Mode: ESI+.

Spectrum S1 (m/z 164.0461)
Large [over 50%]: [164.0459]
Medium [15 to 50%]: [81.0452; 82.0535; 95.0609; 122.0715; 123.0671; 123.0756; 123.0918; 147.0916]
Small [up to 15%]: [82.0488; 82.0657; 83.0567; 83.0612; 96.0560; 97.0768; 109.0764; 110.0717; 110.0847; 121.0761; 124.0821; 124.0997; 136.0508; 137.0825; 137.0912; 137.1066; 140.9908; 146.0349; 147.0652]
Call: Mass differences fit H2O to 146.0349, CO to 136.0508. Small ions: 82.0657 C5H8N+, 81.0452 C4H5N2+. No formula scored well. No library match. Elutes at 0.3 min.

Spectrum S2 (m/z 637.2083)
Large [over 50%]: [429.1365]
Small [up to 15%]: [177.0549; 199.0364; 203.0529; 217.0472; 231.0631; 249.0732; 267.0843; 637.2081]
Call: Formula candidates: C28H38NaO15+ (100% of fragment height). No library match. Elutes at 0.7 min.

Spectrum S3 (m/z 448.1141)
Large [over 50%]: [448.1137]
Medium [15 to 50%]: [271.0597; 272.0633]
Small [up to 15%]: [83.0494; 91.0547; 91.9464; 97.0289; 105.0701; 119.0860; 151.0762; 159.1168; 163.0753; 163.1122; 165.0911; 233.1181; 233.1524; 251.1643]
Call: Small ions: 105.0701 C8H9+. Formula candidates: C18H23N3NaO7S+ (93% of fragment height). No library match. Elutes at 0.8 min.

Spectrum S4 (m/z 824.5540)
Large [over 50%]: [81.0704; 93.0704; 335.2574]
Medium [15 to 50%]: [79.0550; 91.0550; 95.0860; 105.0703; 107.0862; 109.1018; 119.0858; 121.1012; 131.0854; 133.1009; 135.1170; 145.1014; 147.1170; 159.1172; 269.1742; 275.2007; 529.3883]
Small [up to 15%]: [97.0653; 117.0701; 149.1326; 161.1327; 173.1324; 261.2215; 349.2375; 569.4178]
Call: Small ions: 173.1324 C13H17+, 161.1327 C12H17+, 159.1172 C12H15+, 149.1326 C11H17+, 147.1170 C11H15+, 145.1014 C11H13+, 135.1170 C10H15+, 133.1009 C10H13+, 131.0854 C10H11+, 121.1012 C9H13+, 119.0858 C9H11+, 117.0701 C9H9+, 109.1018 C8H13+, 105.0703 C8H9+, 97.0653 C6H9O+, 95.0860 C7H11+, 93.0704 C7H9+, 81.0704 C6H9+. No formula scored well. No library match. Elutes at 1.0 min.

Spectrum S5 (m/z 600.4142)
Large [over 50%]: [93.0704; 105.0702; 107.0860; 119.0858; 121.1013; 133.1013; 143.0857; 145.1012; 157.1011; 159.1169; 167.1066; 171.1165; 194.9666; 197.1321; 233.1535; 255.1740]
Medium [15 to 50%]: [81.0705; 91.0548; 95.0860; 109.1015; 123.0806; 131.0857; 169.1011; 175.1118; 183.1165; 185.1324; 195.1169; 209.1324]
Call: Small ions: 171.1165 C13H15+, 169.1011 C13H13+, 159.1169 C12H15+, 157.1011 C12H13+, 145.1012 C11H13+, 143.0857 C11H11+, 133.1013 C10H13+, 131.0857 C10H11+, 123.0806 C8H11O+, 121.1013 C9H13+, 119.0858 C9H11+, 109.1015 C8H13+, 107.0860 C8H11+, 105.0702 C8H9+, 95.0860 C7H11+, 93.0704 C7H9+, 91.0548 C7H7+. Often a marker: 91.0548 (benzyl or tropylium); isomers are possible. No formula scored well. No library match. Elutes at 1.0 min.

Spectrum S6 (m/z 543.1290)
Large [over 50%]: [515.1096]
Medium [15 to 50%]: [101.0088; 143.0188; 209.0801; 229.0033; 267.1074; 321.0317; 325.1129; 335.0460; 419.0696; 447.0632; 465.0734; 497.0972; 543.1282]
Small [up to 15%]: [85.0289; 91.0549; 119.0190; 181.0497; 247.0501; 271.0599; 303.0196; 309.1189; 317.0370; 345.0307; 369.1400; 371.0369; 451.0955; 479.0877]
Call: Small ions: 85.0289 C4H5O2+. No formula scored well. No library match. Elutes at 1.1 min.

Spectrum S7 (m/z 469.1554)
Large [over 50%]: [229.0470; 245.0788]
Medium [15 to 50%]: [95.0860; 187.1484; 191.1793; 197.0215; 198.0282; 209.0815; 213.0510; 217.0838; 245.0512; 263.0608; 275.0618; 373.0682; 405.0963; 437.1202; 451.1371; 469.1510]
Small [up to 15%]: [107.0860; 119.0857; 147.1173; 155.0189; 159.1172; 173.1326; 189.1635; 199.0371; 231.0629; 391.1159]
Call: Small ions: 173.1326 C13H17+, 159.1172 C12H15+, 147.1173 C11H15+, 119.0857 C9H11+, 107.0860 C8H11+, 95.0860 C7H11+. No formula scored well. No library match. Elutes at 1.1 min.

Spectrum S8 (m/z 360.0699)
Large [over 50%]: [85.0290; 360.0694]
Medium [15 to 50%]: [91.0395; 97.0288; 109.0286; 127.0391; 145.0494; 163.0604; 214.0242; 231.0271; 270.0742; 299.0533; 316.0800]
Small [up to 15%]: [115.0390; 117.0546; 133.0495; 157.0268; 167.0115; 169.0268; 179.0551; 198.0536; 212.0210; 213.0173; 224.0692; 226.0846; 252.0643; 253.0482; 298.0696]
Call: Mass differences fit CO2 to 316.0800, C5H7NO3 to 231.0271. Small ions: 163.0604 C6H11O5+, 145.0494 C6H9O4+, 133.0495 C5H9O4+, 127.0391 C6H7O3+, 117.0546 C5H9O3+, 115.0390 C5H7O3+, 109.0286 C6H5O2+, 97.0288 C5H5O2+, 91.0395 C3H7O3+, 85.0290 C4H5O2+. Often a marker: 163.0604 (hexose oxonium); isomers are possible. No formula scored well. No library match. Elutes at 1.2 min.

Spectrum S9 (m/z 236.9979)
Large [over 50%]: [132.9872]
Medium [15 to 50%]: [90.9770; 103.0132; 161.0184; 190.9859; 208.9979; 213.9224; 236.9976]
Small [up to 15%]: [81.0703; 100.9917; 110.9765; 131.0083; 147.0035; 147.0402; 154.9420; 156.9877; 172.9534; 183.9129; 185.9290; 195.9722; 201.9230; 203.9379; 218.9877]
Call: Reads as inorganic or metal-containing ion. Elutes at 1.8 min.

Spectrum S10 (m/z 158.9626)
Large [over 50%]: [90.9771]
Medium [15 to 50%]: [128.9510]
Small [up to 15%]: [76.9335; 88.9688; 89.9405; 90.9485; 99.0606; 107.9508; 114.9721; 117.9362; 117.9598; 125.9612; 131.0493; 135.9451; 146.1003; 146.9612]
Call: Reads as inorganic or metal-containing ion. Elutes at 6.1 min.

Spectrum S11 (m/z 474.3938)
Large [over 50%]: [191.1792 [C14H23+]; 203.1792 [C15H23+]]
Medium [15 to 50%]: [95.0859 [C7H11+]; 163.1482 [C12H19+]; 189.1639 [C14H21+]; 249.1846 [C16H25O2+]; 439.3571 [C30H47O2+]]
Small [up to 15%]: [81.0707 [C6H9+]; 93.0705 [C7H9+]; 107.0862 [C8H11+]; 109.1015 [C8H13+]; 119.0859 [C9H11+]; 121.1016 [C9H13+]; 133.1017 [C10H13+]; 135.1172 [C10H15+]; 147.1175 [C11H15+]; 149.1331 [C11H17+]; 159.1172 [C12H15+]; 161.1327 [C12H17+]; 175.1491 [C13H19+]; 187.1492 [C14H19+]; 205.1961 [C15H25+]; 217.1952 [C16H25+]; 221.1902 [C15H25O+]; 229.1961 [C17H25+]; 231.2111 [C17H27+]; 235.1698 [C15H23O2+]; 393.3531 [C29H45+]]
Call: [M+NH4]+ of C30H48O3; a weak lead is Oleanolic acid, CC1(C)CCC2(C(=O)O)CCC3(C)C(=CCC4C5(C)CCC(O)C(C)(C)C5CCC43C)C2C1 or something close to it. Likely class: Prenol lipids. Elutes at 6.2 min.
Ranked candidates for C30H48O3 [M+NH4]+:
Oleanolic acid, CC1(C)CCC2(C(=O)O)CCC3(C)C(=CCC4C5(C)CCC(O)C(C)(C)C5CCC43C)C2C1 (5%)
Katonic acid, CC1(C(=O)O)CCC2(C)CCC3(C)C(=CCC4C5(C)CCC(O)C(C)(C)C5CCC43C)C2C1 (5%)
Ursolic acid, CC1CCC2(C(=O)O)CCC3(C)C(=CCC4C5(C)CCC(O)C(C)(C)C5CCC43C)C2C1C (5%)
other (85%)

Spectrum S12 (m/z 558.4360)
Large [over 50%]: [193.1223 [C12H17O2+]; 211.1326 [C12H19O3+]; 285.1691 [C15H25O5+]; 313.2733 [C19H37O3+]; 523.3984]
Medium [15 to 50%]: [81.0341 [C5H5O+]; 81.0707 [C6H9+]; 83.0862 [C6H11+]; 95.0499 [C6H7O+]; 95.0863 [C7H11+]; 147.1176 [C11H15+]; 157.1020 [C12H13+]; 175.1127 [C12H15O+]; 267.1600 [C15H23O4+]]
Small [up to 15%]: [79.0553 [C6H7+]; 85.0288 [C4H5O2+]; 85.1019 [C6H13+]; 91.0551 [C7H7+]; 93.0707 [C7H9+]; 97.1019 [C7H13+]; 105.0708 [C8H9+]; 109.1019 [C8H13+]; 111.0810 [C7H11O+]; 119.0857 [C9H11+]; 129.0705 [C10H9+]; 131.0862 [C10H11+]; 133.1016 [C10H13+]; 505.3887 [C31H53O5+]]
Call: Tentative composition C31H60NO7+. Elutes at 7.3 min.

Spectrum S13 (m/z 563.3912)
Large [over 50%]: [563.3915 [precursor]]
Medium [15 to 50%]: [251.1254 [C12H20NaO4+]]
Small [up to 15%]: [77.0467; 83.0858 [C6H11+]; 137.8283; 239.2097; 275.0837; 307.1513 [C15H24NaO5+]; 313.2744 [C19H37O3+]; 371.6725]
Call: Tentative composition C31H56NaO7+. Elutes at 7.4 min.

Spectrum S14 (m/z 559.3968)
Large [over 50%]: [559.3967 [precursor]]
Medium [15 to 50%]: [247.1305 [C13H20NaO3+]]
Small [up to 15%]: [88.0929; 90.9774; 93.0708 [C7H9+]; 158.9644; 226.9525; 303.1559; 313.2742 [C19H37O3+]; 323.2454]
Call: Tentative composition C32H56NaO6+. Elutes at 10.0 min.

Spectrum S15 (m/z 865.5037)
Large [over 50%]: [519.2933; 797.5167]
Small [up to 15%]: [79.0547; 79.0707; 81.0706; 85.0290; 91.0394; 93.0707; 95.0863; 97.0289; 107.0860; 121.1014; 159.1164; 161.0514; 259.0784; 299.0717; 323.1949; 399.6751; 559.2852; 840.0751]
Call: Small ions: 121.1014 C9H13+, 107.0860 C8H11+, 97.0289 C5H5O2+, 91.0394 C3H7O3+, 79.0547 C6H7+. No formula scored well. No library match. Elutes at 10.2 min.

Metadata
Source: Stachytarpheta cayennensis
Mass spectrometer: Q Exactive
Preparation in this study: C18 reverse phase LC-MS, Q Exactive, positive electrospray.
Latitude and longitude as deposited: 21.62 N, 158.02 W
Extract: methanol-water (4:1)
Material: plant
Method: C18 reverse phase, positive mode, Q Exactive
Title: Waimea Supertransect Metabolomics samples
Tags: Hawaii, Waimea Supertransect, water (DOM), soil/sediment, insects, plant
